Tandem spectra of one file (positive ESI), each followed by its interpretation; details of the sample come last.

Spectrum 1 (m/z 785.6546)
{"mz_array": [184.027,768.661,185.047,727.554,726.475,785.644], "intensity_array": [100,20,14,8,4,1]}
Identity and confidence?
Tentative composition C45H90N2O6P+. RT 1311 s.

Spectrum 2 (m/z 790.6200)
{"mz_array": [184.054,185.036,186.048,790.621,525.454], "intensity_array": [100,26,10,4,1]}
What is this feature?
Tentative composition C47H84NO8+. This scan alone may not settle the call. Some main peaks are unassigned, so the spectrum may be mixed. RT 1317 s.

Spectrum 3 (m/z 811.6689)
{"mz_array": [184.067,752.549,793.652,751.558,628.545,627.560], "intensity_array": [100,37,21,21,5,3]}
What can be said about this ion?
Tentative composition C47H92N2O6P+. This scan alone may not settle the call. Some main peaks are unassigned, so the spectrum may be mixed. RT 1319 s.

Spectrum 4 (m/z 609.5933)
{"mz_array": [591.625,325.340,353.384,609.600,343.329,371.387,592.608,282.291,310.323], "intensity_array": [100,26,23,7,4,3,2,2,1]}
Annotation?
Composition C38H77N2O3+; not identified further. This scan alone may not settle the call. Some main peaks are unassigned, so the spectrum may be mixed. RT 1332 s.

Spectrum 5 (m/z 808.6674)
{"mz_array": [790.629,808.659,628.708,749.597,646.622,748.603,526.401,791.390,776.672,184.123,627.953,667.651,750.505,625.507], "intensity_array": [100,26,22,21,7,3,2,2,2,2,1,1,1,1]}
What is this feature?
Tentative composition C48H90NO8+. This scan alone may not settle the call. RT 1346 s.

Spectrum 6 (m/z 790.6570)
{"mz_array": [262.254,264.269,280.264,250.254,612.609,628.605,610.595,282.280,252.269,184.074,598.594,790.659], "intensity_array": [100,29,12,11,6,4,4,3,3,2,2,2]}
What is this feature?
Tentatively the lipid HexCer 42:3;O2 (C48H89NO8, [M+H-H2O]+). RT 1346 s.
Peak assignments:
790.659 C48H88NO7+ (precursor)
628.605 C42H78NO2+
612.609 C42H78NO+
280.264 C18H34NO+
264.269 C18H34N+
262.254 C18H32N+
250.254 C17H32N+

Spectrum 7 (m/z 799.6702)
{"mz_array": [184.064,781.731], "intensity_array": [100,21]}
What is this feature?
Likely the lipid SM 41:2;O2 (C46H91N2O6P, [M+H]+). This scan alone may not settle the call. RT 1351 s.
Peak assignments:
184.064 C11H8N2O+•

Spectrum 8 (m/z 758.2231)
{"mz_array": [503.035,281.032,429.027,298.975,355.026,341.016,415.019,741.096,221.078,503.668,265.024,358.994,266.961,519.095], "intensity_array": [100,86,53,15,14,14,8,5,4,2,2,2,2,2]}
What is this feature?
Reads as siloxane background ion. This scan alone may not settle the call. RT 1357 s.

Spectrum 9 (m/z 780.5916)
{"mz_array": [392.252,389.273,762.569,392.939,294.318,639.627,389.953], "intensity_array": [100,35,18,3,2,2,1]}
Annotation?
Tentatively the lipid PE 40:3 (C45H84NO8P, [M+H-H2O]+). RT 1358 s.
Peak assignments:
389.273 C27H35NO+•

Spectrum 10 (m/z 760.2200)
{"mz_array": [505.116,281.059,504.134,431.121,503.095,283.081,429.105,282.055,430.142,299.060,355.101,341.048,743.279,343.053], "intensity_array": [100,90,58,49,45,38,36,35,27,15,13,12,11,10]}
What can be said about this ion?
Reads as siloxane background ion. This scan alone may not settle the call. RT 1359 s.

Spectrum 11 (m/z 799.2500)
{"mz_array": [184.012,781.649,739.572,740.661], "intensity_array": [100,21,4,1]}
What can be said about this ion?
Tentative composition C38H42Cl2N8NaO6+. RT 1360 s.

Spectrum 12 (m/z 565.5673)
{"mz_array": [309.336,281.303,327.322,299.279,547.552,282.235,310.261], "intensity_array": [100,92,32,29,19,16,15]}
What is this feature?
Composition C36H73N2O2+; not identified further. This scan alone may not settle the call. RT 1363 s.

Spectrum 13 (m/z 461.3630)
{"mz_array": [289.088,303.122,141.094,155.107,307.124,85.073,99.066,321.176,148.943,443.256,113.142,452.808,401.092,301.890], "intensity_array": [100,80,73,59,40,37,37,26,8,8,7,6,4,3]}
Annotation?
Composition C29H49O4+; not identified further. This scan alone may not settle the call. Some main peaks are unassigned, so the spectrum may be mixed. RT 1368 s.

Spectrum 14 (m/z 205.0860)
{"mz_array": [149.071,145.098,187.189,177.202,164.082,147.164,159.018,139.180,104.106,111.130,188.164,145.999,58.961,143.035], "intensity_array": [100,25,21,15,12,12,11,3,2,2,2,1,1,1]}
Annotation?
Tentative composition C12H13O3+. This scan alone may not settle the call. Some main peaks are unassigned, so the spectrum may be mixed. RT 1371 s.

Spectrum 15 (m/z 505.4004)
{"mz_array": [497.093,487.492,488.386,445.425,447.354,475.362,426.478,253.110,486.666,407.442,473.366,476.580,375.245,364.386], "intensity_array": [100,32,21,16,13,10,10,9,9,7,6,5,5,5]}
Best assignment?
Tentative composition C30H53N2O4+. This scan alone may not settle the call. RT 1387 s.

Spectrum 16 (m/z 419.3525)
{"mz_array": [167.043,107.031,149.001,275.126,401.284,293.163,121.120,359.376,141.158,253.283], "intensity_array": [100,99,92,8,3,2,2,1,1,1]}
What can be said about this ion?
Tentative composition C27H47O3+. This scan alone may not settle the call. Some main peaks are unassigned, so the spectrum may be mixed. RT 1397 s.

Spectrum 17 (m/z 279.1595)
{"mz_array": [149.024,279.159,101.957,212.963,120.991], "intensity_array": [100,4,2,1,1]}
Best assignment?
Likely formula C16H22O4 ([M+H]+, ion C16H23O4+). Likely class: Benzene and substituted derivatives. RT 1397 s.
Peak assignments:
279.159 C16H23O4+ (precursor)
149.024 C8H5O3+
Possible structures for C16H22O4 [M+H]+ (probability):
Dibutyl phthalate, CCCCOC(=O)c1ccccc1C(=O)OCCCC: 0.30
Octyl hydrogen phthalate, CCCCCCCCOC(=O)c1ccccc1C(=O)O: 0.08
Diisobutyl phthalate, CC(C)COC(=O)c1ccccc1C(=O)OCC(C)C: 0.07
other: 0.55

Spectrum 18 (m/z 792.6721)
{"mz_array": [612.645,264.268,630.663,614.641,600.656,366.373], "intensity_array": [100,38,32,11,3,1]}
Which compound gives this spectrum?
Likely the lipid HexCer 42:2;O2 (C48H91NO8, [M+H-H2O]+). This scan alone may not settle the call. RT 1400 s.
Peak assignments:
612.645 C43H82N+

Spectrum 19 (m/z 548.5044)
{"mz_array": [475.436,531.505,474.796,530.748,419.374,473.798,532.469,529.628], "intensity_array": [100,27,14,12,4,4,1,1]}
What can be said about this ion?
Tentative composition C35H66NO3+. This scan alone may not settle the call. RT 1402 s.

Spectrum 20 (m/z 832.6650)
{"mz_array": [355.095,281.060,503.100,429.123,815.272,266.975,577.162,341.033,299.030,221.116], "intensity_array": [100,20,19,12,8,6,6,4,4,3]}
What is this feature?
Composition C48H91NNaO8+; not identified further. Another ion of the same compound would help confirm this. RT 1403 s.

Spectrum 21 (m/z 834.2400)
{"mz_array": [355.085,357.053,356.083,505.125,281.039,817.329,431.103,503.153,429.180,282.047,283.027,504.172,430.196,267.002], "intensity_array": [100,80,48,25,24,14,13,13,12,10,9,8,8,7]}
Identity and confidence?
Reads as siloxane background ion. This scan alone may not settle the call. RT 1407 s.

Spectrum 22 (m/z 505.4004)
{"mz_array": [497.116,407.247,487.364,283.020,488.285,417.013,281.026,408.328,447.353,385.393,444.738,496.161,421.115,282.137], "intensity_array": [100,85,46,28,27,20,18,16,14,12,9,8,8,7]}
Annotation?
Tentative composition C30H53N2O4+. This scan alone may not settle the call. RT 1409 s.

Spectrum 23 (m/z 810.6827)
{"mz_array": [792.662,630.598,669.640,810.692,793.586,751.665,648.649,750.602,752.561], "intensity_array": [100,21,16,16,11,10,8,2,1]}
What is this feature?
Tentative composition C48H92NO8+. RT 1412 s.

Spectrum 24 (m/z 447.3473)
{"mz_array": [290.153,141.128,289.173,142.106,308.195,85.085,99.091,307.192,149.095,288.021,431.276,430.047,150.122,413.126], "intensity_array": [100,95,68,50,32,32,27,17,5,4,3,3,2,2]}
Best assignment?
Tentative composition C28H47O4+. RT 1412 s.

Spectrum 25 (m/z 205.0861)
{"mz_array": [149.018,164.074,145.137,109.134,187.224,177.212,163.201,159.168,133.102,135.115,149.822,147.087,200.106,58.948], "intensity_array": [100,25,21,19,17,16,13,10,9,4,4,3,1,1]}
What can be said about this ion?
Tentative composition C12H13O3+. This scan alone may not settle the call. Some main peaks are unassigned, so the spectrum may be mixed. RT 1422 s.

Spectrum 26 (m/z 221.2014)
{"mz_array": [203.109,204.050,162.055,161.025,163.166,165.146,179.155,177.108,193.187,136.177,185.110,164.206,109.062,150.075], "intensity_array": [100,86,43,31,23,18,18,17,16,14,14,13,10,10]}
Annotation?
Mass differences fit C3H6 to 179.155. Formula: undetermined. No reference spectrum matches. RT 1424 s.

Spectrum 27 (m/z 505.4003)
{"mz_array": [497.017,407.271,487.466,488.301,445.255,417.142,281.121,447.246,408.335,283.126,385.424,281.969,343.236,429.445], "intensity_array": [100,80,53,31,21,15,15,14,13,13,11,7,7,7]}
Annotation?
Tentative composition C30H53N2O4+. This scan alone may not settle the call. Some main peaks are unassigned, so the spectrum may be mixed. RT 1440 s.

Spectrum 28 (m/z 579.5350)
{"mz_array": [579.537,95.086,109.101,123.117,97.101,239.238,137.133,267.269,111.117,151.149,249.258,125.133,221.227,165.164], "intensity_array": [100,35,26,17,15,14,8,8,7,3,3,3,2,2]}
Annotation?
Tentative composition C37H71O4+. RT 1442 s.
Peak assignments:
579.537 C37H71O4+ (precursor)
267.269 C18H35O+
249.258 C18H33+
239.238 C16H31O+
221.227 C16H29+
165.164 C12H21+
151.149 C11H19+
137.133 C10H17+
125.133 C9H17+
123.117 C9H15+
111.117 C8H15+
109.101 C8H13+
97.101 C7H13+
95.086 C7H11+

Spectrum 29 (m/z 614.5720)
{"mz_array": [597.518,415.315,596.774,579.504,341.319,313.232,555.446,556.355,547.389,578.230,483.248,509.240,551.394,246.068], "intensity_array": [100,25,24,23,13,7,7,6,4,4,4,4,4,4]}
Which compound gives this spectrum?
Tentative composition C37H76NO5+. This scan alone may not settle the call. RT 1443 s.

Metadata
Species: Homo sapiens
Mass spectrometer: LTQ Velos ETD
Clinical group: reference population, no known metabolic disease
Method: LC-MS/MS lipidomics, positive mode
Material: cerebrospinal fluid
Project: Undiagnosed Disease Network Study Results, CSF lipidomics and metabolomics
